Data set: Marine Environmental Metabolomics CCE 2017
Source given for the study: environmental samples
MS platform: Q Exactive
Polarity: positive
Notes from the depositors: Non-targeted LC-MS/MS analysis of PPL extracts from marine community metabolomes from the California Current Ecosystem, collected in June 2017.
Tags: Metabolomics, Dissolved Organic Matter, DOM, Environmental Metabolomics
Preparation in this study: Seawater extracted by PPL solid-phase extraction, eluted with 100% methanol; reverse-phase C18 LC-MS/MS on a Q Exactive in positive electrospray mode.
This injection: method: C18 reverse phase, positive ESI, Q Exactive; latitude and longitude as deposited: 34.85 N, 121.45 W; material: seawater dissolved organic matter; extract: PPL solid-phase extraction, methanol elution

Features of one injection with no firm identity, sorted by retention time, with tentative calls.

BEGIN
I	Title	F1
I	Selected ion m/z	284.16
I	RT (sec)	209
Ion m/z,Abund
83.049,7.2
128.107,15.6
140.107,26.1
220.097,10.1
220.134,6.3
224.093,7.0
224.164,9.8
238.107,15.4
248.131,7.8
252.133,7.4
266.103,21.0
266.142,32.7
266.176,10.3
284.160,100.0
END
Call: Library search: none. No formula scored well. Fragments with one fitting formula: 140.107 C8H14NO+, 128.107 C7H14NO+, 83.049 C5H7O+.

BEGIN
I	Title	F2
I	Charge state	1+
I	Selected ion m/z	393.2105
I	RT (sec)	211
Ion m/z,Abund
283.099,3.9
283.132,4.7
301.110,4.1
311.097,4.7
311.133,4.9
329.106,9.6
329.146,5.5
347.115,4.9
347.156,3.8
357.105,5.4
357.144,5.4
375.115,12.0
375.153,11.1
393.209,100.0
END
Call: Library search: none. No formula scored well.

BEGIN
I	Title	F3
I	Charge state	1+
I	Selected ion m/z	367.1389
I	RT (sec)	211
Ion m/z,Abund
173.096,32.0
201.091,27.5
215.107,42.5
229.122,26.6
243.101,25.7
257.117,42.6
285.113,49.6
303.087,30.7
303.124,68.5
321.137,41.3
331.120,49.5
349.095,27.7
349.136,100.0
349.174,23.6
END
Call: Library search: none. No formula scored well.

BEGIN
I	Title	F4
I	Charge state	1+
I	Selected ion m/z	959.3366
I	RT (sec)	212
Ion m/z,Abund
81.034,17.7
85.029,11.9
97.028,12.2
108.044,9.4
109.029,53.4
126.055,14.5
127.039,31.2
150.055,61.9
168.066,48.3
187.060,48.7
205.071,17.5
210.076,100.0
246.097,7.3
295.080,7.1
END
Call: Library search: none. No formula scored well. Fragments with one fitting formula: 168.066 C8H10NO3+, 127.039 C6H7O3+, 126.055 C6H8NO2+, 109.029 C6H5O2+, 108.044 C6H6NO+, 97.028 C5H5O2+, 85.029 C4H5O2+, 81.034 C5H5O+.

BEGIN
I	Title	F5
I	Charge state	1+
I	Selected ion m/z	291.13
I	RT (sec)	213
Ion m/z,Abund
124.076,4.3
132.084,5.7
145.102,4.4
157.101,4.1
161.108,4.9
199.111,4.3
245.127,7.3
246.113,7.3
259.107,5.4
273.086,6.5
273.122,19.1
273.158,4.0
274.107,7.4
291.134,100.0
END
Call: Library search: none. No formula scored well. Fragments with one fitting formula: 124.076 C7H10NO+.

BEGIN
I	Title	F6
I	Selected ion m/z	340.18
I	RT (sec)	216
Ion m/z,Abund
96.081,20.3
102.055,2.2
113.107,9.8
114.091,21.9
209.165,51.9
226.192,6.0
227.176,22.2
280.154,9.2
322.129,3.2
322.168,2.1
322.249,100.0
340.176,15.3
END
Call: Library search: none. No formula scored well. Fragments with one fitting formula: 114.091 C6H12NO+, 113.107 C6H13N2+, 96.081 C6H10N+.

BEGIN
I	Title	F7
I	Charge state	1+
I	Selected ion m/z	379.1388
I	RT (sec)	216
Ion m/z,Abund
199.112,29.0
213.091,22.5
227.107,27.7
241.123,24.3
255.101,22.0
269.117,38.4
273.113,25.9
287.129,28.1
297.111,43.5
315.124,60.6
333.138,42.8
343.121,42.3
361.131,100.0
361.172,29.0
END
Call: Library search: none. No formula scored well.

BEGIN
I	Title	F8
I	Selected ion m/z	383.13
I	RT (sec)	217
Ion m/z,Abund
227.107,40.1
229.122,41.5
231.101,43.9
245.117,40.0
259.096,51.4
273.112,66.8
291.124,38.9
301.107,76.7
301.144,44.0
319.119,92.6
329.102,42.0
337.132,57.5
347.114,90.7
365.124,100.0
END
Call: Likely calcium adduct ion: CaC18H28O4Cl+. Confidence 0.62.

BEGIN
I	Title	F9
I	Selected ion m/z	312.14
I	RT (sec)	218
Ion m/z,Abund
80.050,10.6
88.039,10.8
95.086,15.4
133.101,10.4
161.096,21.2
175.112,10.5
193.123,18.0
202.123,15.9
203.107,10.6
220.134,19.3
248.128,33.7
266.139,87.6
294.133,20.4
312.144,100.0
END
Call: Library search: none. No formula scored well. Fragments with one fitting formula: 95.086 C7H11+, 88.039 C3H6NO2+, 80.050 C5H6N+.

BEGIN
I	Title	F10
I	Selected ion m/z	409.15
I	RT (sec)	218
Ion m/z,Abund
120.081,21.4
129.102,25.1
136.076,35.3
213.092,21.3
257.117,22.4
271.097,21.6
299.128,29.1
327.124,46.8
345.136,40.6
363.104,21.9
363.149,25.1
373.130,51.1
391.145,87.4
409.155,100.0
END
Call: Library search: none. No formula scored well. Fragments with one fitting formula: 136.076 C8H10NO+, 129.102 C6H13N2O+, 120.081 C8H10N+. Commonly read as 136.076 (tyrosine immonium), 120.081 (phenylalanine immonium), though other structures fit.

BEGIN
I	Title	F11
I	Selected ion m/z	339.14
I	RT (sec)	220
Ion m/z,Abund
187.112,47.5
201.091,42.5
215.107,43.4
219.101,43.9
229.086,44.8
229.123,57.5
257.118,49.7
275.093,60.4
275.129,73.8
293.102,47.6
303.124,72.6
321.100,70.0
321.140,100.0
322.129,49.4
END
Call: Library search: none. No formula scored well.

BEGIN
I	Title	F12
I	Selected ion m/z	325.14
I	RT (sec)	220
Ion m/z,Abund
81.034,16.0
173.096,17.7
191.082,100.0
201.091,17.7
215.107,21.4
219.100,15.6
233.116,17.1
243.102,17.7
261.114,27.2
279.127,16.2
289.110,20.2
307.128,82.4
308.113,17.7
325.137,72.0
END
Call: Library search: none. No formula scored well. Fragments with one fitting formula: 81.034 C5H5O+.

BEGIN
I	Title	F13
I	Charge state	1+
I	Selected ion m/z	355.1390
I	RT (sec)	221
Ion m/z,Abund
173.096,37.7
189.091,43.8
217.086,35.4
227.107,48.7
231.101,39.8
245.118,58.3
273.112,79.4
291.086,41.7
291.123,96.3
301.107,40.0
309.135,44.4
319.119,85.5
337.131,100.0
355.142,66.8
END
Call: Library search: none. No formula scored well.

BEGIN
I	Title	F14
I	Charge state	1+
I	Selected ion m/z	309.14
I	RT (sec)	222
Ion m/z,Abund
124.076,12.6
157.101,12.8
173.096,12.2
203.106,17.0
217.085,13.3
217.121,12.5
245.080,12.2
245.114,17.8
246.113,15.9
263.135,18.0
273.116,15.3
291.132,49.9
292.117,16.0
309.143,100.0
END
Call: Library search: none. No formula scored well. Fragments with one fitting formula: 124.076 C7H10NO+.

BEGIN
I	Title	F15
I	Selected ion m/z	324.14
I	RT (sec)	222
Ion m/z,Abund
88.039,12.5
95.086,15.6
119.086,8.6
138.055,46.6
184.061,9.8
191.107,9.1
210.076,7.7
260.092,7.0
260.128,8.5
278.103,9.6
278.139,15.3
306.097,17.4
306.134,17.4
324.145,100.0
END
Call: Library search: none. No formula scored well. Fragments with one fitting formula: 138.055 C7H8NO2+, 119.086 C9H11+, 95.086 C7H11+, 88.039 C3H6NO2+.

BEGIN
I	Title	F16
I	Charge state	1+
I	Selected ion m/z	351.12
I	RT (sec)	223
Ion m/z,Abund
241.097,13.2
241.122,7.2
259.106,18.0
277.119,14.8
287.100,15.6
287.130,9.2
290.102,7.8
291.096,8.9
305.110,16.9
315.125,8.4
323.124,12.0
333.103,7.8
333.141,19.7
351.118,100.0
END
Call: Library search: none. No formula scored well.

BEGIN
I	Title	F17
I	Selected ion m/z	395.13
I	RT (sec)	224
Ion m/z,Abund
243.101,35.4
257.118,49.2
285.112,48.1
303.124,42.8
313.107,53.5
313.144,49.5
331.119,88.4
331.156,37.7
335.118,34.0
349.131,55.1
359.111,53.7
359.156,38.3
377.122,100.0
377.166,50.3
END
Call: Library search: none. No formula scored well.

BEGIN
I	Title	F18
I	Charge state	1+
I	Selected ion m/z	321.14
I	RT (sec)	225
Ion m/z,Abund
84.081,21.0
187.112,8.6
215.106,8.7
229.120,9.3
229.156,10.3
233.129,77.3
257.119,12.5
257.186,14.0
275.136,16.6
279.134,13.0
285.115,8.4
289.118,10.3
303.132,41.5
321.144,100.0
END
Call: Likely calcium adduct ion: CaC11H27N3O3S+. Confidence 0.51.

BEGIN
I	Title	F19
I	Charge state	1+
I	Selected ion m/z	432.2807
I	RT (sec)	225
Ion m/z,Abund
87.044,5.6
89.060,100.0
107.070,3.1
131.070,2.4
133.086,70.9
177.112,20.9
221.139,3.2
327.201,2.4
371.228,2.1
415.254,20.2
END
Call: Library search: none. No formula scored well. Fragments with one fitting formula: 89.060 C4H9O2+, 87.044 C4H7O2+. Commonly read as 89.060 (polyethylene glycol unit), though other structures fit.

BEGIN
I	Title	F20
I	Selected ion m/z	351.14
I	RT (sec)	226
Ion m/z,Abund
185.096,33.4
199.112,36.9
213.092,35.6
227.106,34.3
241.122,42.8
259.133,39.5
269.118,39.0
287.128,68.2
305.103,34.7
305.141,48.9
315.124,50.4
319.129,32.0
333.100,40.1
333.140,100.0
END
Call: Likely calcium adduct ion: CaC18H28O2Cl+. Confidence 0.57.

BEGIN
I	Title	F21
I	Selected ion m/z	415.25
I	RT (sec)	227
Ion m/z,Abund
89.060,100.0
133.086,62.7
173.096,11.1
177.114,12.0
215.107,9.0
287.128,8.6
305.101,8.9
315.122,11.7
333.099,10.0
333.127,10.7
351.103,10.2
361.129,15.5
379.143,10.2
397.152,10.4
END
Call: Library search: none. No formula scored well. Fragments with one fitting formula: 89.060 C4H9O2+. Commonly read as 89.060 (polyethylene glycol unit), though other structures fit.

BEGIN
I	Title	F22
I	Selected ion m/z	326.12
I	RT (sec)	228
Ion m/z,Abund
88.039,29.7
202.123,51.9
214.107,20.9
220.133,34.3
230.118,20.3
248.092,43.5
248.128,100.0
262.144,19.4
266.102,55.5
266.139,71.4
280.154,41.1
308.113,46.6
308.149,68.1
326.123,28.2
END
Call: Likely metal adduct ion. Confidence 0.51.

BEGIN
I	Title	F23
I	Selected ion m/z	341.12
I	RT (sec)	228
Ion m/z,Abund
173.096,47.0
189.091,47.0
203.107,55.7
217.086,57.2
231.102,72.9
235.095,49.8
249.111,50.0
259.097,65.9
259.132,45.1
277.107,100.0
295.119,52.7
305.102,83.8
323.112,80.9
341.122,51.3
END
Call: Likely calcium adduct ion: CaC14H25N2O3S+. Confidence 0.59.

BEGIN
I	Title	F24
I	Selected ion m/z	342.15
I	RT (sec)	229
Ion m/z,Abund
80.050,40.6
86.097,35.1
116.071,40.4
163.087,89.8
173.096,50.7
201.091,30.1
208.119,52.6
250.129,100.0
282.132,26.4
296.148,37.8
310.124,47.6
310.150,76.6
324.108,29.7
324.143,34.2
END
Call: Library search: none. No formula scored well. Fragments with one fitting formula: 116.071 C5H10NO2+, 86.097 C5H12N+, 80.050 C5H6N+. Commonly read as 86.097 (leucine or isoleucine immonium), though other structures fit.

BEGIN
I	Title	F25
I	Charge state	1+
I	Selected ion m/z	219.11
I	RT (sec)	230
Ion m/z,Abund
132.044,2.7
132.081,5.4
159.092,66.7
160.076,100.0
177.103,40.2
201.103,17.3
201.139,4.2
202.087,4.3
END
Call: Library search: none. No formula scored well.

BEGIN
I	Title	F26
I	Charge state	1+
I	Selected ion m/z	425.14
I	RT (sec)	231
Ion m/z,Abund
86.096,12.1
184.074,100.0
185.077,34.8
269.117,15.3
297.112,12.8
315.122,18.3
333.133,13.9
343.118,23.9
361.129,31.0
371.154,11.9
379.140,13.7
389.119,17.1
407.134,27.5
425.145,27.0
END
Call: Likely calcium adduct ion: CaC15H31NO8S+. A better scan would help confirm this. Confidence 0.69.

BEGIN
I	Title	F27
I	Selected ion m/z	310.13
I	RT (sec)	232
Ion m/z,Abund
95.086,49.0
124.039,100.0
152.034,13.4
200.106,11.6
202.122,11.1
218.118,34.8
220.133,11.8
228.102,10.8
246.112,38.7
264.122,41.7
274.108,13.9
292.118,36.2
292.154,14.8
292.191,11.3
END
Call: Likely calcium adduct ion: CaC12H25NO4Na+. Confidence 0.56.

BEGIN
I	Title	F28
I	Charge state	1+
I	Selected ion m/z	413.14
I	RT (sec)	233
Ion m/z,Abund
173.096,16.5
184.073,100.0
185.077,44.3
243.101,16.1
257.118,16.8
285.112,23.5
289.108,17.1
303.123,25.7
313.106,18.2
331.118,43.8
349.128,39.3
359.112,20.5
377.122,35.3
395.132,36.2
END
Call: Likely calcium adduct ion: CaC14H31NO8S+. A better scan would help confirm this. Confidence 0.84.

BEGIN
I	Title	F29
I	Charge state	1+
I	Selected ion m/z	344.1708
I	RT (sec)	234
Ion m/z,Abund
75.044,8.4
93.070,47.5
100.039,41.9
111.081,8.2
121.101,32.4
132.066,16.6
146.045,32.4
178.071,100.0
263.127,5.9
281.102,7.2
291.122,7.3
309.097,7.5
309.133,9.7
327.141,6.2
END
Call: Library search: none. No formula scored well. Fragments with one fitting formula: 132.066 C5H10NO3+, 121.101 C9H13+, 111.081 C7H11O+, 100.039 C4H6NO2+, 93.070 C7H9+, 75.044 C3H7O2+.
